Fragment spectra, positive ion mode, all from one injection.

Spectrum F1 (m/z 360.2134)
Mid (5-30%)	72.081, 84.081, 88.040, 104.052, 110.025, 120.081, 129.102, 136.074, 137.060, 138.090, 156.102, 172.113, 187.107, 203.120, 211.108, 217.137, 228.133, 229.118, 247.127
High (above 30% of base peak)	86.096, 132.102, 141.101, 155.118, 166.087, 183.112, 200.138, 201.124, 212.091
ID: Likely formula C16H29N3O6 ([M+H]+, ion C16H30N3O6+). Likely class: Polypeptides. (p = 0.95). Eluted at 3.5 min.
Peak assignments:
  72.081 = C4H10N+
  84.081 = C5H10N+
  86.096 = C5H12N+
  88.040 = C3H6NO2+
  120.081 = C8H10N+
  129.102 = C6H13N2O+
  132.102 = C6H14NO2+
  136.074 = C8H10NO+
  137.060 = C8H9O2+
  138.090 = C8H12NO+
  141.101 = C7H13N2O+
  155.118 = C8H15N2O+
  183.112 = C9H15N2O2+
  187.107 = C8H15N2O3+
  200.138 = C9H18N3O2+
  201.124 = C9H17N2O3+
  211.108 = C13H13N3+•
  212.091 = C10H14NO4+
  228.133 = C10H18N3O3+
  229.118 = C10H17N2O4+
  247.127 = C10H19N2O5+
Ranked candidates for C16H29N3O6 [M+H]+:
  Asp-Leu-Leu, CC(C)CC(NC(=O)C(CC(C)C)NC(=O)C(N)CC(=O)O)C(=O)O, p=0.06
  Asp-Ile-Leu, CCC(C)C(NC(=O)C(N)CC(=O)O)C(=O)NC(CC(C)C)C(=O)O, p=0.04
  Asp-Ile-Ile, CCC(C)C(NC(=O)C(NC(=O)C(N)CC(=O)O)C(C)CC)C(=O)O, p=0.04
  Asp-Leu-Ile, CCC(C)C(NC(=O)C(CC(C)C)NC(=O)C(N)CC(=O)O)C(=O)O, p=0.03
  other, p=0.83

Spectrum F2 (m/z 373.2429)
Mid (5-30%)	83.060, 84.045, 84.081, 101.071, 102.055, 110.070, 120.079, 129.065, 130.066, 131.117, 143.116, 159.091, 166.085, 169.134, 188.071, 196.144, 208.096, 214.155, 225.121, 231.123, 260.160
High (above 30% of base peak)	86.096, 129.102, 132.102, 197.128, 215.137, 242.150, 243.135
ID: Likely formula C17H32N4O5 ([M+H]+, ion C17H33N4O5+). (p = 0.87). Eluted at 3.5 min.
Peak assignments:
  83.060 = C4H7N2+
  84.045 = C4H6NO+
  84.081 = C5H10N+
  86.096 = C5H12N+
  101.071 = C4H9N2O+
  102.055 = C4H8NO2+
  110.070 = C5H8N3+
  129.065 = C5H9N2O2+
  129.102 = C6H13N2O+
  131.117 = C6H15N2O+
  132.102 = C6H14NO2+
  159.091 = C10H11N2+
  166.085 = C9H12NO2+
  169.134 = C9H17N2O+
  188.071 = C11H10NO2+
  196.144 = C10H18N3O+
  197.128 = C10H17N2O2+
  214.155 = C10H20N3O2+
  215.137 = C10H19N2O3+
  225.121 = C11H17N2O3+
  231.123 = C11H19O5+
  243.135 = C14H17N3O+•
  260.160 = C11H22N3O4+

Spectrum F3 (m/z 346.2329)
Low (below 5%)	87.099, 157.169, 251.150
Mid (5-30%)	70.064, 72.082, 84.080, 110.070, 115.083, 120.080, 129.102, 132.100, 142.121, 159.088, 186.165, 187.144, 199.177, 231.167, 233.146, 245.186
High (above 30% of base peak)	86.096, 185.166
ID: [M+H]+ of C16H31N3O5; a weak lead is Thr-Leu-Ile, CCC(C)C(NC(=O)C(CC(C)C)NC(=O)C(N)C(C)O)C(=O)O or something close to it. (p = 0.51). Eluted at 3.6 min.
Peak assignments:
  70.064 = C4H8N+
  84.080 = C5H10N+
  86.096 = C5H12N+
  110.070 = C5H8N3+
  120.080 = C8H10N+
  129.102 = C6H13N2O+
  132.100 = C6H14NO2+
  142.121 = C8H16NO+
  157.169 = C9H21N2+
  187.144 = C9H19N2O2+
  245.186 = C12H25N2O3+

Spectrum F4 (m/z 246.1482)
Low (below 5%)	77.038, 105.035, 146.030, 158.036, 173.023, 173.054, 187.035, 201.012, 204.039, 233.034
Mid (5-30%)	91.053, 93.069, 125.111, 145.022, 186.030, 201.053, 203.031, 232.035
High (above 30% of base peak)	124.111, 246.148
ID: Low-mass fragments fit 124.111 C8H14N+, 93.069 C7H9+. Formula candidates: C15H20NO2+ 0.17. Eluted at 3.7 min.

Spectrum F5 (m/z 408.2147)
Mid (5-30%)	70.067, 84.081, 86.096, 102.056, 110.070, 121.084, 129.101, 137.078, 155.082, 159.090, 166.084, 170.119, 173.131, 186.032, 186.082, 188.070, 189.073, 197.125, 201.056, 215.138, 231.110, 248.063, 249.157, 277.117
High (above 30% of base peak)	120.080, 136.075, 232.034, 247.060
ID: Likely formula C20H29N3O6 ([M+H]+, ion C20H30N3O6+). This scan alone may not settle the call. (p = 0.72). Eluted at 3.8 min.
Peak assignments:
  84.081 = C5H10N+
  86.096 = C5H12N+
  110.070 = C5H8N3+
  120.080 = C8H10N+
  129.101 = C6H13N2O+
  136.075 = C8H10NO+
  159.090 = C10H11N2+
  173.131 = C13H17+
  188.070 = C11H10NO2+
  215.138 = C10H19N2O3+
  232.034 = C12H8O5+•
  247.060 = C13H11O5+
  249.157 = C14H21N2O2+
  277.117 = C14H17N2O4+
Ranked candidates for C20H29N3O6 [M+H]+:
  Glu-Leu-Phe, CC(C)CC(NC(=O)C(N)CCC(=O)O)C(=O)NC(Cc1ccccc1)C(=O)O, p=0.26
  Glu-Ile-Phe, CCC(C)C(NC(=O)C(N)CCC(=O)O)C(=O)NC(Cc1ccccc1)C(=O)O, p=0.20
  other, p=0.54

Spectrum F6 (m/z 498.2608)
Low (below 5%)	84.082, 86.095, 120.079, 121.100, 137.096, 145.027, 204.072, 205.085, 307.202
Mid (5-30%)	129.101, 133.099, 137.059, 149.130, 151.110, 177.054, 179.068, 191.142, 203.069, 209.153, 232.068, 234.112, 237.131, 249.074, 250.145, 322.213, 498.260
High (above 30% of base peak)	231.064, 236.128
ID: Likely formula C27H35N3O6 ([M+H]+, ion C27H36N3O6+). This scan alone may not settle the call. (p = 0.84). Eluted at 3.9 min.
Peak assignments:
  121.100 = C9H13+
  129.101 = C6H13N2O+
  137.059 = C8H9O2+
  137.096 = C9H13O+
  145.027 = C9H5O2+
  151.110 = C10H15O+
  177.054 = C10H9O3+
  179.068 = C10H11O3+
  191.142 = C13H19O+
  203.069 = C12H11O3+
  209.153 = C13H21O2+
  231.064 = C13H11O4+
  234.112 = C13H16NO3+
  236.128 = C13H18NO3+
  249.074 = C13H13O5+
  498.260 = C27H36N3O6+ (precursor)
Ranked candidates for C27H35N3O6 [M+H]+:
  Di-feruloyl-spermidine, COc1cc(C=CC(=O)NCCCCNCCCNC(=O)C=Cc2ccc(O)c(OC)c2)ccc1O, p=0.14
  COc1cc(C=CC(=O)NCCCN(CCCCN)C(=O)C=Cc2ccc(O)c(OC)c2)ccc1O, p=0.09
  COc1cc(C=CC(=O)NCCCCN(CCCN)C(=O)C=Cc2ccc(O)c(OC)c2)ccc1O, p=0.04
  other, p=0.73

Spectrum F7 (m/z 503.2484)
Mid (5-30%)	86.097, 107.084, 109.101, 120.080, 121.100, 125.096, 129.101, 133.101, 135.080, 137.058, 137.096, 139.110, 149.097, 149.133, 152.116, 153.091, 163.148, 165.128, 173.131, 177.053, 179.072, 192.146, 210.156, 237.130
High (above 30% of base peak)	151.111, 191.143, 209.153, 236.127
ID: Likely formula C24H38O11 ([M+H]+, ion C24H39O11+). (p = 0.89). Eluted at 3.9 min.
Peak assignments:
  107.084 = C8H11+
  109.101 = C8H13+
  121.100 = C9H13+
  125.096 = C8H13O+
  133.101 = C10H13+
  135.080 = C9H11O+
  137.058 = C8H9O2+
  137.096 = C9H13O+
  139.110 = C9H15O+
  149.133 = C11H17+
  151.111 = C10H15O+
  153.091 = C9H13O2+
  163.148 = C12H19+
  173.131 = C13H17+
  177.053 = C10H9O3+
  191.143 = C13H19O+
  209.153 = C13H21O2+
Ranked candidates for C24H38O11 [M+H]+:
  CC1=C(C=CC(C)OC2OC(COC3OCC(O)C(O)C3O)C(O)C(O)C2O)C(C)(C)CC(=O)C1, p=0.20
  CC1=C(C=CC(C)OC2OC(CO)C(O)C(O)C2OC2OCC(O)(CO)C2O)C(C)(C)CC(=O)C1, p=0.06
  CC1=CC(=O)CC(C)(C)C1C=CC(C)OC1OC(COC2OC(CO)C(O)C2O)C(O)C(O)C1O, p=0.03
  other, p=0.71

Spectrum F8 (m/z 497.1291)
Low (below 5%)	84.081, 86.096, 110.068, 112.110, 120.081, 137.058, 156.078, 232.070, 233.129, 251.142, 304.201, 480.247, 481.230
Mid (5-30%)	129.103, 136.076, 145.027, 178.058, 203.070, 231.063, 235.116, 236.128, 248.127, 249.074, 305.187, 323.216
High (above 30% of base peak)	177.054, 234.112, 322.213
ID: Likely formula C22H24O13 ([M+H]+, ion C22H25O13+). This scan alone may not settle the call. (p = 0.81). Eluted at 3.9 min.
Peak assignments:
  145.027 = C9H5O2+
  177.054 = C10H9O3+
  203.070 = C12H11O3+
  231.063 = C13H11O4+
  249.074 = C13H13O5+

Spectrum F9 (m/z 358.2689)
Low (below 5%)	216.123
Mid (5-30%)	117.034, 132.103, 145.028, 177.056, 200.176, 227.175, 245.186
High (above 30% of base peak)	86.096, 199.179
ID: Likely formula C18H35N3O4 ([M+H]+, ion C18H36N3O4+). (p = 0.96). Eluted at 4.0 min.
Peak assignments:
  86.096 = C5H12N+
  145.028 = C9H5O2+
  199.179 = C11H23N2O+
  216.123 = C10H18NO4+
  227.175 = C12H23N2O2+
  245.186 = C12H25N2O3+
Ranked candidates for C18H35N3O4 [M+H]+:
  Leu-leu-leu, CC(C)CC(N)C(=O)NC(CC(C)C)C(=O)NC(CC(C)C)C(=O)O, p=0.15
  Ile-Ile-Ile, CCC(C)C(N)C(=O)NC(C(=O)NC(C(=O)O)C(C)CC)C(C)CC, p=0.04
  other, p=0.81

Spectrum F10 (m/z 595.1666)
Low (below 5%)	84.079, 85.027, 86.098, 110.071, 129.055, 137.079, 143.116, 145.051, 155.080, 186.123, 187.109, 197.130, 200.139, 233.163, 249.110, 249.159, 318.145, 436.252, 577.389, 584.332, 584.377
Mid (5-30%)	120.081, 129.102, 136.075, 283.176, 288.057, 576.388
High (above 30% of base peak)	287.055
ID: Low-mass fragments fit 120.081 C8H10N+. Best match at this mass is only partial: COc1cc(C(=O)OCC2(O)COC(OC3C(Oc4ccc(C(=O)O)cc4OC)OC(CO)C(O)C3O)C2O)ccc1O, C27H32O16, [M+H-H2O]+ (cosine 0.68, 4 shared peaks). Eluted at 4.0 min.

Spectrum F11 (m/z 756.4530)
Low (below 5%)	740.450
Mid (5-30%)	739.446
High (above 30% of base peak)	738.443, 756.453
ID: Neutral losses: H2O to 738.443. Formula candidates: C49H59FN3O3+ 0.67; C39H66NO13+ 0.33. If right, neutral C49H58FN3O3, [M+H]+. Eluted at 4.0 min.

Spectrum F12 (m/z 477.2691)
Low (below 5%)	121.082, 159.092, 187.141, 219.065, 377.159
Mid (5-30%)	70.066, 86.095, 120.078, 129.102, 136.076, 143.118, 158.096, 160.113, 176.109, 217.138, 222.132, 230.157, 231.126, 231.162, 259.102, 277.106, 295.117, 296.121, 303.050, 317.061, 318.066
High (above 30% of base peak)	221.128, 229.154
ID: Tentative composition C24H37N4O6+. (p = 0.76). Eluted at 4.1 min.
Peak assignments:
  86.095 = C5H12N+
  129.102 = C6H13N2O+
  136.076 = C8H10NO+
  158.096 = C11H12N+
  159.092 = C10H11N2+
  221.128 = C12H17N2O2+
  229.154 = C11H21N2O3+
  259.102 = C9H15N4O5+
  277.106 = C15H17O5+
  295.117 = C15H19O6+

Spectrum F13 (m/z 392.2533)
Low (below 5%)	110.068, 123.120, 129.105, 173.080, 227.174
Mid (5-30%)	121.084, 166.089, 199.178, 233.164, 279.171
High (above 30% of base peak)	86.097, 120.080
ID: [M+H]+ of C21H33N3O4; a weak lead is Phe-Leu-Ile, CCC(C)C(NC(=O)C(CC(C)C)NC(=O)C(N)Cc1ccccc1)C(=O)O or something close to it. Likely class: Polypeptides. (p = 0.52). Eluted at 4.1 min.
Peak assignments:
  86.097 = C5H12N+
  120.080 = C8H10N+
  199.178 = C11H23N2O+
  233.164 = C14H21N2O+

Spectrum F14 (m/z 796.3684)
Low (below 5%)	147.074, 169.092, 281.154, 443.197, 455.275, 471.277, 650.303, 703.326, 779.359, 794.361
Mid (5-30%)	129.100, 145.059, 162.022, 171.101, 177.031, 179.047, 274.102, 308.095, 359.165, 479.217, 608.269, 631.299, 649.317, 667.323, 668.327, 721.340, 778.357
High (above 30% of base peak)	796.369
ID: Neutral losses: H2O to 778.357, C5H7NO3 to 667.323. Eluted at 4.2 min.

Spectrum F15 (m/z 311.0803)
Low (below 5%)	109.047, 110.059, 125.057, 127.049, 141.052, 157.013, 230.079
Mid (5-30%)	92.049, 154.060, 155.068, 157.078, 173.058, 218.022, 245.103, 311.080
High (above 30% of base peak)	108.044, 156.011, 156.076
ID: Likely Sulfadimethoxine, COc1cc(NS(=O)(=O)c2ccc(N)cc2)nc(OC)n1 (C12H14N4O4S, [M+H]+). Likely class: Benzene and substituted derivatives. (p = 0.79). Eluted at 4.4 min.
Peak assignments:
  92.049 = C6H6N+ (*c1ccc(N)cc1)
  108.044 = C6H6NO+
  127.049 = C5H7N2O2+
  154.060 = C6H8N3O2+ (*Nc1cc(OC)nc(OC)n1)
  156.011 = C6H6NO2S+ (*S(=O)(=O)c1ccc(N)cc1)
  156.076 = C6H10N3O2+ (*Nc1cc(OC)nc(OC)n1)
  218.022 = C6H8N3O4S+ (*S(=O)(=O)Nc1cc(OC)nc(OC)n1)
  245.103 = C12H13N4O2+ loss of H2O2S
  311.080 = C12H15N4O4S+ (precursor)
Ranked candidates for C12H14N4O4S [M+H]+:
  Sulfadimethoxine, COc1cc(NS(=O)(=O)c2ccc(N)cc2)nc(OC)n1, p=0.79
  sulphamoprine, COc1cc(OC)nc(NS(=O)(=O)c2ccc(N)cc2)n1, p=0.09
  Sulfadoxine, COc1ncnc(NS(=O)(=O)c2ccc(N)cc2)c1OC, p=0.05
  other, p=0.07

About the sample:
Source given for the study: food metagenome
MS platform: maXis
Sample metadata: setting: solid material, frozen; method: C18 reverse phase UHPLC, ESI positive, Bruker maXis impact HD; material: Salsa_verde_or_salsa_green; food category: food_source_plant; extract: ethanol-water (19:1)
Project: GFOP - Food - Beverage - Data set 1
